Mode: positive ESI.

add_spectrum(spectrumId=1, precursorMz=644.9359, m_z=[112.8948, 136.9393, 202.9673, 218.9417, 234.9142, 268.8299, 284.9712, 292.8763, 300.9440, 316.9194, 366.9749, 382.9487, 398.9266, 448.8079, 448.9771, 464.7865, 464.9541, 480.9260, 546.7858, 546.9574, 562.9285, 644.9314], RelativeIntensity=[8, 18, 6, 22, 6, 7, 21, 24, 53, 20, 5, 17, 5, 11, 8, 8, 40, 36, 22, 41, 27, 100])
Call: Reads as inorganic or metal-containing ion. (p = 0.80). RT 0.4 min.

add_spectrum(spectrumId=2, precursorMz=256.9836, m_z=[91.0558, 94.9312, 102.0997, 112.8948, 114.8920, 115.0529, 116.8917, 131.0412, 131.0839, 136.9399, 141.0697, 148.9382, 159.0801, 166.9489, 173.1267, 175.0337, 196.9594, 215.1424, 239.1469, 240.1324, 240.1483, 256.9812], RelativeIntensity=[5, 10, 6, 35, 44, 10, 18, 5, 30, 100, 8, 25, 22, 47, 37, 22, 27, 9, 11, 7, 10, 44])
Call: Reads as inorganic or metal-containing ion. (p = 0.80). RT 0.4 min.

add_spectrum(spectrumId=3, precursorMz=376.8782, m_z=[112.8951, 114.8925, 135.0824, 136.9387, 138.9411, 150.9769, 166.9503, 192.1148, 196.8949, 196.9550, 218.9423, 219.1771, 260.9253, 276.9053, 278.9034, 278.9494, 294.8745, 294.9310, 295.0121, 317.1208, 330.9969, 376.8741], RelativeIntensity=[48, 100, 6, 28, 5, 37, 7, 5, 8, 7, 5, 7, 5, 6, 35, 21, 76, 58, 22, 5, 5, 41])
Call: Reads as inorganic or metal-containing ion. (p = 0.80). RT 0.4 min.

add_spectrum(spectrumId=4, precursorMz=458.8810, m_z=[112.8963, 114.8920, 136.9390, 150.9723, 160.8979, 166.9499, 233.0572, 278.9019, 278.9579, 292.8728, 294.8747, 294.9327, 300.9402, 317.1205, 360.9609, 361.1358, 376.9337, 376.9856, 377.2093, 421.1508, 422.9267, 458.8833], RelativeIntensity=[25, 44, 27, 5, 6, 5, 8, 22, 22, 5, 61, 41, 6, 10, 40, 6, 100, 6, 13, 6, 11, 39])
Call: Reads as inorganic or metal-containing ion. (p = 0.80). RT 0.5 min.

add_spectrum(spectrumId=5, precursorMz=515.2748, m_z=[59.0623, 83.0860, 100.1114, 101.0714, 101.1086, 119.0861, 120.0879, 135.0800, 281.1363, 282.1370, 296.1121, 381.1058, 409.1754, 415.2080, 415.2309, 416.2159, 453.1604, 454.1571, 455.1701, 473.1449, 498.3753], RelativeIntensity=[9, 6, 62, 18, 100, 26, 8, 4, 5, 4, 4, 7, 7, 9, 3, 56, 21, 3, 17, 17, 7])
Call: Fragments with one fitting formula: 119.0861 C9H11+, 101.0714 C4H9N2O+, 100.1114 C6H14N+, 83.0860 C6H11+. RT 0.8 min.

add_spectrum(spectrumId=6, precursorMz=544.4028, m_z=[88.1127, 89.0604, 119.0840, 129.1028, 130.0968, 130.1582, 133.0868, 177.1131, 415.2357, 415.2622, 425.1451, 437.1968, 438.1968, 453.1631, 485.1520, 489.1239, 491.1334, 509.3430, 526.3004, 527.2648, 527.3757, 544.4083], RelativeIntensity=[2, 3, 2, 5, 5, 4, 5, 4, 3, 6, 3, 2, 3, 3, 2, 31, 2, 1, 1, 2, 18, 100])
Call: Ion formula probably C26H58NO10+. The call may need more than this one scan. RT 0.8 min.

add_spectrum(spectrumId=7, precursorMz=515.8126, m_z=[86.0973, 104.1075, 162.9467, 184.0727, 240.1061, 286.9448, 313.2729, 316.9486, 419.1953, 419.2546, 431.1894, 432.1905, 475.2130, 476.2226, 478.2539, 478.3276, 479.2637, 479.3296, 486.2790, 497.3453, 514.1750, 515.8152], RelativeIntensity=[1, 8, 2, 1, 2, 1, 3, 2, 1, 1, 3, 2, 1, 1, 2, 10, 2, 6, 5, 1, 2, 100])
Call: Fragments with one fitting formula: 104.1075 C5H14NO+, 86.0973 C5H12N+. Possible markers: 104.1075 (choline). RT 1.6 min.

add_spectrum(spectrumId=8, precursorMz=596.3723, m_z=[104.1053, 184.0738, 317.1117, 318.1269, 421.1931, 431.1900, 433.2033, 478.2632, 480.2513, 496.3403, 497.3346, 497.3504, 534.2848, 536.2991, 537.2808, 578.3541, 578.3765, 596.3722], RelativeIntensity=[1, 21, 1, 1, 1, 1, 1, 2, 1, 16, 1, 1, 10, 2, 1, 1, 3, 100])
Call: Ion formula probably C32H55NO7P+. (p = 0.59). RT 1.6 min.
Fragment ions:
  596.3722: C32H55NO7P+ (precursor)
  480.2513: C25H39NO6P+
  184.0738: C5H15NO4P+

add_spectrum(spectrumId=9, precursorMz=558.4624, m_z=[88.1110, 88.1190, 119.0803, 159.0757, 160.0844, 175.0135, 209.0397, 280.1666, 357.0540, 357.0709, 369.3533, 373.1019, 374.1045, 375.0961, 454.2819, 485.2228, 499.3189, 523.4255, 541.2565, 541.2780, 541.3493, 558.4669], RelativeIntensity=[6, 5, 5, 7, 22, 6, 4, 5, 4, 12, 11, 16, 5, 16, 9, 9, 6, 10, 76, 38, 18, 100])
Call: Losses from the precursor: H2O + NH3 to 523.4255. Fragments with one fitting formula: 159.0757 C6H11N2O3+. RT 3.0 min.

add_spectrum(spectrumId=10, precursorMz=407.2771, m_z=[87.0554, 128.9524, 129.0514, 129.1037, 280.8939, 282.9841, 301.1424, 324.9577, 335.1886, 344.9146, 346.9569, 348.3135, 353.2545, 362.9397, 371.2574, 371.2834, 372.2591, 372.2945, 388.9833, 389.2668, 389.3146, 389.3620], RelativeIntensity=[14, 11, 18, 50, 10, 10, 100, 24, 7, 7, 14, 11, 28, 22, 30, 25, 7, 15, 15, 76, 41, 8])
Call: Losses from the precursor: H2O to 389.2668, 2 H2O to 371.2574. Fragments with one fitting formula: 87.0554 C3H7N2O+. RT 3.9 min.

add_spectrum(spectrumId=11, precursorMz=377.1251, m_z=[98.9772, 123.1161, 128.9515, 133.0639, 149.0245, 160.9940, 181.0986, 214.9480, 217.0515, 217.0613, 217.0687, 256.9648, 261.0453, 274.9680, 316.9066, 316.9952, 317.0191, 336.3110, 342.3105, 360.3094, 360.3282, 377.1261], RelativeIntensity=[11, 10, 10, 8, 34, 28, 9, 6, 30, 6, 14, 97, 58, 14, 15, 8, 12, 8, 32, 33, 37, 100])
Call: Fragments with one fitting formula: 123.1161 C9H15+. RT 4.0 min.

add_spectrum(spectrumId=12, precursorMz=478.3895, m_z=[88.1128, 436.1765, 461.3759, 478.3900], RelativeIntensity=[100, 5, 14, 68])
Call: Ion formula probably C29H52NO4+. Class: Steroids and steroid derivatives. (p = 0.72). RT 4.0 min.
Fragment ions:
  478.3900: C29H52NO4+ (precursor)
  88.1128: C5H14N+

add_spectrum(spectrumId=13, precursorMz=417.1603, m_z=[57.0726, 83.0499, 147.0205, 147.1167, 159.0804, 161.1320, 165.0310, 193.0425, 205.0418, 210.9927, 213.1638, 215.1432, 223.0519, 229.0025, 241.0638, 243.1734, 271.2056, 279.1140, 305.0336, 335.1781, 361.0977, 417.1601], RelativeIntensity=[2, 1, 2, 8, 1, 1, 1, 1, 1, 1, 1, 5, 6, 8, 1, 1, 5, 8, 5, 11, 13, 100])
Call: Likely CC(C)(C)c1ccc(OP2OCC3(COP(O)OC3)CO2)c(C(C)(C)C)c1 (C19H30O6P2, [M+H]+). Class: Benzene and substituted derivatives. (p = 0.79). RT 4.6 min.
Fragment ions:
  417.1601: C19H31O6P2+ (precursor)
  361.0977: C15H23O6P2+
  335.1781: C19H28O3P+
  305.0336: C11H15O6P2+
  279.1140: C15H20O3P+
  243.1734: C17H23O+
  229.0025: C5H11O6P2+ (piece *OP1OCC2(COP(O)OC2)CO1)
  223.0519: C11H12O3P+
  215.1432: C15H19O+
  213.1638: C16H21+
  210.9927: C5H9O5P2+ (piece *P1OCC2(CO1)COP(O)OC2)
  161.1320: C12H17+
  159.0804: C11H11O+
  147.1167: C11H15+
  147.0205: C5H8O3P+
  83.0499: C5H7O+
Structure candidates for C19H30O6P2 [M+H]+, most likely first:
  0.79 CC(C)(C)c1ccc(OP2OCC3(COP(O)OC3)CO2)c(C(C)(C)C)c1
  0.21 other

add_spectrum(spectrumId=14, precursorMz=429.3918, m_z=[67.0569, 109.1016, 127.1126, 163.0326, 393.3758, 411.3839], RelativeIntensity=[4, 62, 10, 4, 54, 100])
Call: Fragments with one fitting formula: 127.1126 C8H15O+, 109.1016 C8H13+. RT 4.7 min.

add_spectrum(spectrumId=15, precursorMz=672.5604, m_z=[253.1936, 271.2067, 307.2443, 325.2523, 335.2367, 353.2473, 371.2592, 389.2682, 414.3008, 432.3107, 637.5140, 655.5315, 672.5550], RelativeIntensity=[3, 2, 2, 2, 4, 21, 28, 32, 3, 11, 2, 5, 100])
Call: Formula candidates: C42H74NO5+ (81% of fragment height). Losses from the precursor: NH3 to 655.5315. RT 5.0 min.

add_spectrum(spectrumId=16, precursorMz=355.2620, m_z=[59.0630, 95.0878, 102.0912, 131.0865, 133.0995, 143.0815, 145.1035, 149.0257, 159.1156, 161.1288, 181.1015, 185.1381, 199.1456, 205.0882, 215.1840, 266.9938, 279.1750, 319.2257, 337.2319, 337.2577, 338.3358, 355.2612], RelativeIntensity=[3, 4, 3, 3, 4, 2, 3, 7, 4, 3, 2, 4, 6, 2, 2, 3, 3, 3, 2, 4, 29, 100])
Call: Fragments with one fitting formula: 143.0815 C6H11N2O2+, 131.0865 C10H11+. RT 5.3 min.

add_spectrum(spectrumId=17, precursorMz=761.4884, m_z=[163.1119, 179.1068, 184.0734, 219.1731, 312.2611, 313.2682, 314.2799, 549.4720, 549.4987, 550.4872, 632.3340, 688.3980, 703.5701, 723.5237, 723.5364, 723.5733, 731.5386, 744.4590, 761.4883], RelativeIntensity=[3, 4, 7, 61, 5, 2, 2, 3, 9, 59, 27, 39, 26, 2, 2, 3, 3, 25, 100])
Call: Losses from the precursor: NH3 to 744.4590. Fragments with one fitting formula: 163.1119 C11H15O+. RT 5.4 min.

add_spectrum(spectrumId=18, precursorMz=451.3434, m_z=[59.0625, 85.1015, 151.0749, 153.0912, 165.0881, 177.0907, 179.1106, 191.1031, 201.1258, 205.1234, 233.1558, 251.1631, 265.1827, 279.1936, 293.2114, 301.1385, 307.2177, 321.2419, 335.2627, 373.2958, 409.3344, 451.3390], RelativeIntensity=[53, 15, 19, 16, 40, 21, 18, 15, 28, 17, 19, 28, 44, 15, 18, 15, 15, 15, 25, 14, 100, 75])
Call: Losses from the precursor: C2H2O to 409.3344, C6H6 to 373.2958. Fragments with one fitting formula: 85.1015 C6H13+. RT 5.5 min.

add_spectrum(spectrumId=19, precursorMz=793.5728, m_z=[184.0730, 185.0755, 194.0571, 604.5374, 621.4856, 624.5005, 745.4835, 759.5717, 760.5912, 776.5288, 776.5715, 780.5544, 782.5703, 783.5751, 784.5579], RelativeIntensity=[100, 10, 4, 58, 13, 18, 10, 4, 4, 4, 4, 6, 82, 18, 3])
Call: Ion formula probably C41H82N2O10P+. Another ion of the same compound would help confirm this. (p = 0.64). RT 6.2 min.
Fragment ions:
  624.5005: C40H66NO4+
  621.4856: C34H70O7P+
  194.0571: C6H13NO4P+
  184.0730: C5H15NO4P+

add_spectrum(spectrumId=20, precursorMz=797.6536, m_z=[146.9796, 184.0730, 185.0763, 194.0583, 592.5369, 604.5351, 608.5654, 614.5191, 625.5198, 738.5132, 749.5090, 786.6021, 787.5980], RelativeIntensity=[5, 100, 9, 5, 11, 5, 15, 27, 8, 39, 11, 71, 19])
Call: [M+H]+ of SM 41:3;O2, C46H89N2O6P. RT 7.0 min.

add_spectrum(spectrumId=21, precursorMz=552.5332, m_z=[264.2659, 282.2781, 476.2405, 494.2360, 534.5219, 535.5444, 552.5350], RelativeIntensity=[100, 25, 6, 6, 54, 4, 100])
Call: Composition C35H70NO3+; not identified further. A better scan would help confirm this. RT 7.9 min.

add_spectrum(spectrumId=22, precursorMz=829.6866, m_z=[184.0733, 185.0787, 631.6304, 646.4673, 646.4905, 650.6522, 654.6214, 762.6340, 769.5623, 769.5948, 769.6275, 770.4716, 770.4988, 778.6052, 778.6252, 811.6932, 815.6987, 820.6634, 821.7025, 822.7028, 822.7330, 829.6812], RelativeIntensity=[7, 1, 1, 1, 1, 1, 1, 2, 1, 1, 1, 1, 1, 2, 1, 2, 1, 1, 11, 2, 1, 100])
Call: Ion formula probably C48H95NO7P+. The selected precursor is its M+1 isotope peak. RT 8.2 min.

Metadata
Organism: Mus musculus
Time: 16 weeks of age
Material: plasma
Strain: C57BL/6
Treatment: control diet
Study: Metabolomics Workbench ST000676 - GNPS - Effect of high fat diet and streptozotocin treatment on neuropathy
Keywords: Metabolomics Workbench, ST000676, MS analysis
MassIVE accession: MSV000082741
